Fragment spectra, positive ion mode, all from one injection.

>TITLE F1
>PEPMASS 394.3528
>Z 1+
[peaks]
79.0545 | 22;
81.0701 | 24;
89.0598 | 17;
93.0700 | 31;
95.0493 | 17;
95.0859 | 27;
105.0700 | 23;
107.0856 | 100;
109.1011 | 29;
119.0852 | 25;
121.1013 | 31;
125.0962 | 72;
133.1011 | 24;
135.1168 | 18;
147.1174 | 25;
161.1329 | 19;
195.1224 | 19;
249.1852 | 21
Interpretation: Ion C21H48NO5+, likely [M+NH4]+ of C21H44O5; structure open. This scan alone may not settle the call. Retention 10.6 min.
Peak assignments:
79.0545 C6H7+
81.0701 C6H9+
93.0700 C7H9+
95.0493 C6H7O+
95.0859 C7H11+
105.0700 C8H9+
107.0856 C8H11+
109.1011 C8H13+
119.0852 C9H11+
125.0962 C8H13O+
135.1168 C10H15+
147.1174 C11H15+
161.1329 C12H17+
195.1224 C8H19O5+
Candidates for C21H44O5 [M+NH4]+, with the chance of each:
2-[2-[2-(2-tridecoxyethoxy)ethoxy]ethoxy]ethanol, CCCCCCCCCCCCCOCCOCCOCCOCCO 35%
2-[2-[2-[2-(11-methyldodecoxy)ethoxy]ethoxy]ethoxy]ethanol, CC(C)CCCCCCCCCCOCCOCCOCCOCCO 10%
CCCCCCCCCC(C)CCOCCOCCOCCOCCO (in silico) 3%
none of these 52%

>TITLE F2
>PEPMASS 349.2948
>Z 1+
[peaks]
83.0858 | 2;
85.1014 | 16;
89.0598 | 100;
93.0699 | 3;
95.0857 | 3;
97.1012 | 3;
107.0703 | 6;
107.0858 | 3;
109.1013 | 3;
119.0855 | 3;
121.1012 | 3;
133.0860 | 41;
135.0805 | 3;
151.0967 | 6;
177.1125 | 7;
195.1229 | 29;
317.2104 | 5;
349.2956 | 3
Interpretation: [M+H]+ of C19H40O5; a weak lead is 2-[2-[2-(2-undecoxyethoxy)ethoxy]ethoxy]ethanol, CCCCCCCCCCCOCCOCCOCCOCCO or something close to it. Class: Organooxygen compounds. Retention 10.5 min.
Peak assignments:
85.1014 C6H13+
107.0703 C4H11O3+
151.0967 C6H15O4+
195.1229 C8H19O5+
349.2956 C19H41O5+ precursor
Candidates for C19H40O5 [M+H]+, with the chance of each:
2-[2-[2-(2-undecoxyethoxy)ethoxy]ethoxy]ethanol, CCCCCCCCCCCOCCOCCOCCOCCO 54%
2-[2-[2-[2-(3-methyldecoxy)ethoxy]ethoxy]ethoxy]ethanol, CCCCCCCC(C)CCOCCOCCOCCOCCO 5%
none of these 41%

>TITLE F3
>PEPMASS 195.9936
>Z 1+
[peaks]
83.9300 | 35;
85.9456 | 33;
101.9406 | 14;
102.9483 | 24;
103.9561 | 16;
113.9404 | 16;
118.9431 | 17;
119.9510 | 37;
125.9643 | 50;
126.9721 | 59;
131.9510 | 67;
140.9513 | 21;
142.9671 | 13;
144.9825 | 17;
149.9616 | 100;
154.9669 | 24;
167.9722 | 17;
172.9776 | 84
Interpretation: Likely inorganic or metal-containing ion. Retention 13.0 min.

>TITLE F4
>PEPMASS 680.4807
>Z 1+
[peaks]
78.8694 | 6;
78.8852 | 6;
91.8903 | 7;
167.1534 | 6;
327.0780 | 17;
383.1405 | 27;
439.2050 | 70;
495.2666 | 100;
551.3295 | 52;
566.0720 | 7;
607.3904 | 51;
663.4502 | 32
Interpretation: [M+NH4]+ of C42H63O4P, probably Tris(2,4-di-tert-butylphenyl)phosphate, CC(C)(C)c1ccc(OP(=O)(Oc2ccc(C(C)(C)C)cc2C(C)(C)C)Oc2ccc(C(C)(C)C)cc2C(C)(C)C)c(C(C)(C)C)c1. Class: Organic phosphoric acids and derivatives. Retention 12.2 min.
Peak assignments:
327.0780 C18H16O4P+
383.1405 C22H24O4P+
439.2050 C26H32O4P+
495.2666 C30H40O4P+
551.3295 C34H48O4P+
607.3904 C38H56O4P+
Candidates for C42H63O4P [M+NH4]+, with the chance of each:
Tris(2,4-di-tert-butylphenyl)phosphate, CC(C)(C)c1ccc(OP(=O)(Oc2ccc(C(C)(C)C)cc2C(C)(C)C)Oc2ccc(C(C)(C)C)cc2C(C)(C)C)c(C(C)(C)C)c1 83%
none of these 17%

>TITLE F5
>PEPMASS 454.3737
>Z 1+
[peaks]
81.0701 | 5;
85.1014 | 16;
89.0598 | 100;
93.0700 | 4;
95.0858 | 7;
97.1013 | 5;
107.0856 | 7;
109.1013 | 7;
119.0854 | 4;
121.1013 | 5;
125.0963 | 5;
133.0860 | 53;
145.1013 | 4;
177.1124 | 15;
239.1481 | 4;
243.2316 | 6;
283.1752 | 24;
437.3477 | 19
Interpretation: [M+NH4]+ of C23H48O7; a weak lead is CCCCCCCCCCCOCCOCCOCCOCCOCCOCCO or something close to it. Retention 10.5 min.
Peak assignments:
81.0701 C6H9+
85.1014 C6H13+
89.0598 C4H9O2+
95.0858 C7H11+
97.1013 C7H13+
107.0856 C8H11+
109.1013 C8H13+
125.0963 C8H13O+
177.1124 C8H17O4+
243.2316 C15H31O2+
283.1752 C12H27O7+
437.3477 C23H49O7+
Candidates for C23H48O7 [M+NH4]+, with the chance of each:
CCCCCCCCCCCOCCOCCOCCOCCOCCOCCO 64%
none of these 36%

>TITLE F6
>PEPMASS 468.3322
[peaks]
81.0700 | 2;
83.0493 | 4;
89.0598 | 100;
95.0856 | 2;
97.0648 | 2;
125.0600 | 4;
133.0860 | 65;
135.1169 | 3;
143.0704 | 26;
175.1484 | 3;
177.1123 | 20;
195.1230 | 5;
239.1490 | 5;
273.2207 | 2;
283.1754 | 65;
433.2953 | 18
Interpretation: Ion C26H46NO6+, likely [M+NH4]+ of C26H42O6; structure open. Retention 10.7 min.
Peak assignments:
83.0493 C5H7O+
143.0704 C7H11O3+
195.1230 C8H19O5+
239.1490 C10H23O6+
433.2953 C26H41O5+

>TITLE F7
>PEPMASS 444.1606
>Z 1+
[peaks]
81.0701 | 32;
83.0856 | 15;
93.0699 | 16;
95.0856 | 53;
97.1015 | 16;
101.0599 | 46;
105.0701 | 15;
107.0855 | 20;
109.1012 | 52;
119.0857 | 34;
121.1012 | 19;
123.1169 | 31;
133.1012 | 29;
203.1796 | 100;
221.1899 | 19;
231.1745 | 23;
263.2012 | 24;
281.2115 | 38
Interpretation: Fragments with one fitting formula: 123.1169 C9H15+, 119.0857 C9H11+, 109.1012 C8H13+, 107.0855 C8H11+, 105.0701 C8H9+, 101.0599 C5H9O2+, 97.1015 C7H13+, 95.0856 C7H11+, 93.0699 C7H9+, 83.0856 C6H11+, 81.0701 C6H9+. Retention 10.5 min.

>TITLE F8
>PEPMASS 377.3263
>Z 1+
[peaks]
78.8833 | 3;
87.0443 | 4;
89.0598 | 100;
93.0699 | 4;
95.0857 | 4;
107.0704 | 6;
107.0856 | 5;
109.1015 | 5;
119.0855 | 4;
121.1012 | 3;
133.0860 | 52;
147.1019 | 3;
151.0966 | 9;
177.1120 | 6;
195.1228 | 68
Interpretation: [M+H]+ of C21H44O5; a weak lead is 2-[2-[2-(2-tridecoxyethoxy)ethoxy]ethoxy]ethanol, CCCCCCCCCCCCCOCCOCCOCCOCCO or something close to it. Retention 10.9 min.
Peak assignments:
87.0443 C4H7O2+
95.0857 C7H11+
107.0704 C4H11O3+
107.0856 C8H11+
109.1015 C8H13+
151.0966 C6H15O4+
195.1228 C8H19O5+
Candidates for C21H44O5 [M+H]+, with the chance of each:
2-[2-[2-(2-tridecoxyethoxy)ethoxy]ethoxy]ethanol, CCCCCCCCCCCCCOCCOCCOCCOCCO 61%
none of these 39%

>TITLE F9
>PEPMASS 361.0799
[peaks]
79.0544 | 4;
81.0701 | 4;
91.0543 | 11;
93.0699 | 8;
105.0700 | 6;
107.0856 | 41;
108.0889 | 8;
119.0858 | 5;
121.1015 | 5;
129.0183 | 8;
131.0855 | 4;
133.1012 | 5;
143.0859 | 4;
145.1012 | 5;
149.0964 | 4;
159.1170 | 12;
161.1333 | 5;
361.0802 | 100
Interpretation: Fragments with one fitting formula: 149.0964 C10H13O+, 143.0859 C11H11+, 131.0855 C10H11+, 129.0183 C5H5O4+, 119.0858 C9H11+, 107.0856 C8H11+, 105.0700 C8H9+, 93.0699 C7H9+, 91.0543 C7H7+, 81.0701 C6H9+, 79.0544 C6H7+. Ranked ion formulas (unconfirmed): C13H18N2O8P+, score 0.33; C14H18ClN2O7+, score 0.24; C19H22BrO2+, score 0.23. Retention 10.7 min.

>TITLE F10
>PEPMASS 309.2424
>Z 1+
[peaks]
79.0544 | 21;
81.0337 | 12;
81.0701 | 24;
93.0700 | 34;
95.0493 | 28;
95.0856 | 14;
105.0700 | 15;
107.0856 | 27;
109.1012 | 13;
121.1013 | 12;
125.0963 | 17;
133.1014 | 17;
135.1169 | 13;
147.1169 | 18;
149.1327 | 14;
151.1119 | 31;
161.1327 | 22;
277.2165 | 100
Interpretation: Probably FA 18:3;O methyl ester, C19H32O3, as [M+H]+. Retention 10.9 min.
Peak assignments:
79.0544 C6H7+
81.0337 C5H5O+
81.0701 C6H9+
93.0700 C7H9+
95.0493 C6H7O+
95.0856 C7H11+
105.0700 C8H9+
107.0856 C8H11+
109.1012 C8H13+
125.0963 C8H13O+
135.1169 C10H15+
147.1169 C11H15+
149.1327 C11H17+
151.1119 C10H15O+
161.1327 C12H17+
277.2165 C18H29O2+

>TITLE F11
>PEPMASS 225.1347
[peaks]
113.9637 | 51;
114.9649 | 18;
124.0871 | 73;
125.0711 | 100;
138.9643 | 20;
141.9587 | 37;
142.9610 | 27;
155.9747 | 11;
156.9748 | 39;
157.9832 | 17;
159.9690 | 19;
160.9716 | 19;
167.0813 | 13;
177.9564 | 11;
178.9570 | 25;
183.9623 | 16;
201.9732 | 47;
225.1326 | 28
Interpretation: Fragments with one fitting formula: 167.0813 C8H11N2O2+, 125.0711 C6H9N2O+, 124.0871 C6H10N3+. Retention 13.0 min.

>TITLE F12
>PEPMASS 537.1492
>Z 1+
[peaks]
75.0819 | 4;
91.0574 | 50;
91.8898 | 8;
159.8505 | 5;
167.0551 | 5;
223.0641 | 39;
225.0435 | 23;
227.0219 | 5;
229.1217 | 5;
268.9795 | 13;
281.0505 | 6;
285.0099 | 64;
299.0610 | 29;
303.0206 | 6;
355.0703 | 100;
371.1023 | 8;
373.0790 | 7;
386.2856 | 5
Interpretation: Likely siloxane background ion. Retention 11.1 min.

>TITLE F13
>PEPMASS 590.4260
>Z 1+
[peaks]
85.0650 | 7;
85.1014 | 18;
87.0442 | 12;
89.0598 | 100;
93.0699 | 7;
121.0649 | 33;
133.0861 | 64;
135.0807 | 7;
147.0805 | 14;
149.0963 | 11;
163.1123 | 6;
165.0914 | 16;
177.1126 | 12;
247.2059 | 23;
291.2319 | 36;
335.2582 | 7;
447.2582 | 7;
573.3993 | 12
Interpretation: [M+NH4]+ of C31H56O9; a weak lead is CCCCCCCCCc1ccc(OCCOCCOCCOCCOCCOCCOCCOCCO)cc1 or something close to it. Class: Phenol ethers. Retention 10.5 min.
Peak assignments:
85.0650 C5H9O+
85.1014 C6H13+
87.0442 C4H7O2+
93.0699 C7H9+
121.0649 C8H9O+
147.0805 C10H11O+
149.0963 C10H13O+
163.1123 C11H15O+
165.0914 C10H13O2+
247.2059 C17H27O+
291.2319 C19H31O2+
447.2582 C22H39O9+
573.3993 C31H57O9+
Candidates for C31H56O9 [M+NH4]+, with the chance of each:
CCCCCCCCCc1ccc(OCCOCCOCCOCCOCCOCCOCCOCCO)cc1 30%
CCCCCCC(C)(C)c1ccc(OCCOCCOCCOCCOCCOCCOCCOCCO)cc1 20%
none of these 50%

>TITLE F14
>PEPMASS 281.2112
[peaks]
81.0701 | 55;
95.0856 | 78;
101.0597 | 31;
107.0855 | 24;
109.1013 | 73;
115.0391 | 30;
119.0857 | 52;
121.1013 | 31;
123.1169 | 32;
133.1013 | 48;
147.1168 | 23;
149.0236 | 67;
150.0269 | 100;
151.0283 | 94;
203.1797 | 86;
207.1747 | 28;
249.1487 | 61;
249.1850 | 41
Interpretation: Ion formula probably C17H29O3+. Retention 10.5 min.
Peak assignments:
81.0701 C6H9+
95.0856 C7H11+
101.0597 C5H9O2+
107.0855 C8H11+
109.1013 C8H13+
115.0391 C5H7O3+
119.0857 C9H11+
123.1169 C9H15+
147.1168 C11H15+
203.1797 C15H23+
207.1747 C14H23O+
249.1850 C16H25O2+

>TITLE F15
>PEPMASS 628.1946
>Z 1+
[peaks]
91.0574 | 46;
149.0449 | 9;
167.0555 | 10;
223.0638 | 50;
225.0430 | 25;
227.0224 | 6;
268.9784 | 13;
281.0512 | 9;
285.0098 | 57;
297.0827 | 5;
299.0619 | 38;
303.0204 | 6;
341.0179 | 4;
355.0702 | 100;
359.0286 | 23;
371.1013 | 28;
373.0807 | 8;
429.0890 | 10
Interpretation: Likely siloxane background ion. Retention 11.4 min.

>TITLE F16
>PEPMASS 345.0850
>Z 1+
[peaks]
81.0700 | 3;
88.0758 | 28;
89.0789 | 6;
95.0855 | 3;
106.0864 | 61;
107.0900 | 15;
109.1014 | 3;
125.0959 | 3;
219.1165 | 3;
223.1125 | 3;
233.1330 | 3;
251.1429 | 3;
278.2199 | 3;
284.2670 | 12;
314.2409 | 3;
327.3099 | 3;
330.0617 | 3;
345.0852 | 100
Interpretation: Fragments with one fitting formula: 106.0864 C4H12NO2+, 88.0758 C4H10NO+, 81.0700 C6H9+. Ranked ion formulas (unconfirmed): C13H18N2O7P+, score 0.22; C14H18ClN2O6+, score 0.16. Retention 10.7 min.

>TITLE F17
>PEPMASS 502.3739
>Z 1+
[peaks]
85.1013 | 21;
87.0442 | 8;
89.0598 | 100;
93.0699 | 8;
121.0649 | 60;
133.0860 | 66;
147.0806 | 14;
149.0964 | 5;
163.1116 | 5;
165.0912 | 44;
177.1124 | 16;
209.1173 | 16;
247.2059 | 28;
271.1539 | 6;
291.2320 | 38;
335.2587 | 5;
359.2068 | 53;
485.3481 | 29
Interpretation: [M+NH4]+ of C27H48O7; a weak lead is CCCCCCCCCc1ccc(OCCOCCOCCOCCOCCOCCO)cc1 or something close to it. Class: Benzene and substituted derivatives. Retention 10.6 min.
Peak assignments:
85.1013 C6H13+
87.0442 C4H7O2+
93.0699 C7H9+
121.0649 C8H9O+
147.0806 C10H11O+
149.0964 C10H13O+
163.1116 C11H15O+
165.0912 C10H13O2+
209.1173 C12H17O3+
247.2059 C17H27O+
271.1539 C14H23O5+
359.2068 C18H31O7+
485.3481 C27H49O7+
Candidates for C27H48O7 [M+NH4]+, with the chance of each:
CCCCCCC(C)(C)c1ccc(OCCOCCOCCOCCOCCOCCO)cc1 21%
CCCCCCCCCc1ccc(OCCOCCOCCOCCOCCOCCO)cc1 14%
none of these 65%

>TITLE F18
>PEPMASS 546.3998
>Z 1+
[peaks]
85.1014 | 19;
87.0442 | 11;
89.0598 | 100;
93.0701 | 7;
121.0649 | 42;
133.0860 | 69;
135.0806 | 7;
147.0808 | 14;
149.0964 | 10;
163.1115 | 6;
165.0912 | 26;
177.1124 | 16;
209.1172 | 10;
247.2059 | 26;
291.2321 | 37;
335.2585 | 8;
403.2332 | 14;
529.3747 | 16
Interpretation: [M+NH4]+ of C29H52O8; a weak lead is CCCCCCCCCc1ccc(OCCOCCOCCOCCOCCOCCOCCO)cc1 or something close to it. Class: Benzene and substituted derivatives. Retention 10.6 min.
Peak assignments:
85.1014 C6H13+
87.0442 C4H7O2+
93.0701 C7H9+
121.0649 C8H9O+
147.0808 C10H11O+
149.0964 C10H13O+
163.1115 C11H15O+
165.0912 C10H13O2+
209.1172 C12H17O3+
247.2059 C17H27O+
291.2321 C19H31O2+
403.2332 C20H35O8+
529.3747 C29H53O8+
Candidates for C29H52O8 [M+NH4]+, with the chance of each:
CCCCCCCCCc1ccc(OCCOCCOCCOCCOCCOCCOCCO)cc1 22%
CCCCCCC(C)(C)c1ccc(OCCOCCOCCOCCOCCOCCOCCO)cc1 18%
none of these 60%

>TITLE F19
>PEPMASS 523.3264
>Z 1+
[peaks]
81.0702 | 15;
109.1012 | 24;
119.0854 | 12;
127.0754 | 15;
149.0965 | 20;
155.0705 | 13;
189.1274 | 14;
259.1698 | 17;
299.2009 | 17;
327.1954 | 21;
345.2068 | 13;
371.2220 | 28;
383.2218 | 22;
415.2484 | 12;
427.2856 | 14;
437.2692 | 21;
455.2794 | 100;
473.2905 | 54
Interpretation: Ion C29H47O8+, likely [M+H]+ of C29H46O8; structure open. Retention 10.8 min.
Peak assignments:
81.0702 C6H9+
109.1012 C8H13+
119.0854 C9H11+
127.0754 C7H11O2+
149.0965 C10H13O+
155.0705 C8H11O3+
189.1274 C13H17O+
259.1698 C17H23O2+
299.2009 C20H27O2+
345.2068 C21H29O4+
427.2856 C27H39O4+
437.2692 C28H37O4+
455.2794 C28H39O5+
473.2905 C28H41O6+

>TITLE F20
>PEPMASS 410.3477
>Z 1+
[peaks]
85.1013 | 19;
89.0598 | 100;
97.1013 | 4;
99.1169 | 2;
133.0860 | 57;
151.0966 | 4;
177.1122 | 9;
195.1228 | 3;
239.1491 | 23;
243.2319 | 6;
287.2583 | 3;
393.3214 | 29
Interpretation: [M+NH4]+ of C21H44O6; a weak lead is 2-[2-[2-[2-(2-undecoxyethoxy)ethoxy]ethoxy]ethoxy]ethanol, CCCCCCCCCCCOCCOCCOCCOCCOCCO or something close to it. Class: Organooxygen compounds. Retention 10.5 min.
Peak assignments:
85.1013 C6H13+
151.0966 C6H15O4+
239.1491 C10H23O6+
393.3214 C21H45O6+
Candidates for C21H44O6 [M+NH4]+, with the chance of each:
2-[2-[2-[2-(2-undecoxyethoxy)ethoxy]ethoxy]ethoxy]ethanol, CCCCCCCCCCCOCCOCCOCCOCCOCCO 66%
CC(C)CCCCCCCCOCCOCCOCCOCCOCCO 5%
none of these 29%

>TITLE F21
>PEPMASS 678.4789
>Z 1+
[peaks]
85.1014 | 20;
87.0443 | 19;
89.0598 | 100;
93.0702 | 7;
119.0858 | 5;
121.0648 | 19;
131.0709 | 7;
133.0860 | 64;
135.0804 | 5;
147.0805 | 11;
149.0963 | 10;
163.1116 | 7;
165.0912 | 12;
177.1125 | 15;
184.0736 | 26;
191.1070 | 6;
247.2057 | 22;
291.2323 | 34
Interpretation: [M+NH4]+ of C35H64O11; a weak lead is CCCCCCCCCc1ccc(OCCOCCOCCOCCOCCOCCOCCOCCOCCOCCO)cc1 or something close to it. Retention 10.5 min.
Peak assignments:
85.1014 C6H13+
87.0443 C4H7O2+
89.0598 C4H9O2+
93.0702 C7H9+
119.0858 C9H11+
121.0648 C8H9O+
131.0709 C6H11O3+
147.0805 C10H11O+
149.0963 C10H13O+
163.1116 C11H15O+
165.0912 C10H13O2+
177.1125 C8H17O4+
184.0736 C9H12O4+•
191.1070 C12H15O2+
247.2057 C17H27O+
291.2323 C19H31O2+
Candidates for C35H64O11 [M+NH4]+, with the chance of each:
CCCCCCCCCc1ccc(OCCOCCOCCOCCOCCOCCOCCOCCOCCOCCO)cc1 17%
CCCCCCC(C)(C)c1ccc(OCCOCCOCCOCCOCCOCCOCCOCCOCCOCCO)cc1 14%
CC(C)CC(C)CC(C)c1ccc(OCCOCCOCCOCCOCCOCCOCCOCCOCCOCCO)cc1 6%
none of these 63%

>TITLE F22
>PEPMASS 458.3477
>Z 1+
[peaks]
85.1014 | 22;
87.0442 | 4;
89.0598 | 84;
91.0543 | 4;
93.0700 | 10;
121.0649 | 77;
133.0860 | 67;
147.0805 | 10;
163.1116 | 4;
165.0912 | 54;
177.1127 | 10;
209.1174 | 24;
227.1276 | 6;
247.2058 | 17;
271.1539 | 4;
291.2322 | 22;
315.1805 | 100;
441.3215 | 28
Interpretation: [M+NH4]+ of C25H44O6; a weak lead is CCCCCCCCCc1ccc(OCCOCCOCCOCCOCCO)cc1 or something close to it. Class: Benzene and substituted derivatives. Retention 10.6 min.
Peak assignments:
85.1014 C6H13+
87.0442 C4H7O2+
93.0700 C7H9+
121.0649 C8H9O+
147.0805 C10H11O+
165.0912 C10H13O2+
209.1174 C12H17O3+
227.1276 C12H19O4+
247.2058 C17H27O+
271.1539 C14H23O5+
315.1805 C16H27O6+
441.3215 C25H45O6+
Candidates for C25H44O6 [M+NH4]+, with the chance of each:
CCCCCCC(C)(C)c1ccc(OCCOCCOCCOCCOCCO)cc1 28%
CCCCCCCCCc1ccc(OCCOCCOCCOCCOCCO)cc1 14%
none of these 58%

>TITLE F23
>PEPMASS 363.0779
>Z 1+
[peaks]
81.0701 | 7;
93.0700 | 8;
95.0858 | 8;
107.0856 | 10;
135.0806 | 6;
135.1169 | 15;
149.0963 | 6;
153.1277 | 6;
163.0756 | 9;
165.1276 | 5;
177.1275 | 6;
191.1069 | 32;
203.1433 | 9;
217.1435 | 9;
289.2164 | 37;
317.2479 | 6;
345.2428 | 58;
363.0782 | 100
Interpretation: Fragments with one fitting formula: 153.1277 C10H17O+, 149.0963 C10H13O+, 135.1169 C10H15+, 107.0856 C8H11+, 95.0858 C7H11+, 93.0700 C7H9+, 81.0701 C6H9+. Retention 10.7 min.

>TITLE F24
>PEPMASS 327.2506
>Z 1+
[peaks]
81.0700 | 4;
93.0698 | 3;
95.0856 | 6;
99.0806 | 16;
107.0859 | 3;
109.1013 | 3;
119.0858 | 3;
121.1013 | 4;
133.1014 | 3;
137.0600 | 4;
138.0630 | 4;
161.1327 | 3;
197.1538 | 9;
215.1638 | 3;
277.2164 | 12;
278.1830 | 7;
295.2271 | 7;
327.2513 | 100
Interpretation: Fragments with one fitting formula: 119.0858 C9H11+, 109.1013 C8H13+, 107.0859 C8H11+, 99.0806 C6H11O+, 95.0856 C7H11+, 93.0698 C7H9+, 81.0700 C6H9+. Retention 10.6 min.

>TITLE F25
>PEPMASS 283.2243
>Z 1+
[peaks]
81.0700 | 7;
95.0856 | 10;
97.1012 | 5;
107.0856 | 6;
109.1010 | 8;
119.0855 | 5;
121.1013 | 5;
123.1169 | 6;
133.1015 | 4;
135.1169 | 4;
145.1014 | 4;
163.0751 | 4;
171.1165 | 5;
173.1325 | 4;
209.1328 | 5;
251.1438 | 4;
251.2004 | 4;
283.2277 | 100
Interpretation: Fragments with one fitting formula: 81.0700 C6H9+. Retention 10.6 min.

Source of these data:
Source given for the study: Ocean Environmental Samples
Acquired on: Q Exactive
Method: Q Exactive LC-MS
Study: 220420 PlumesBlooms EnvMetabOrbi
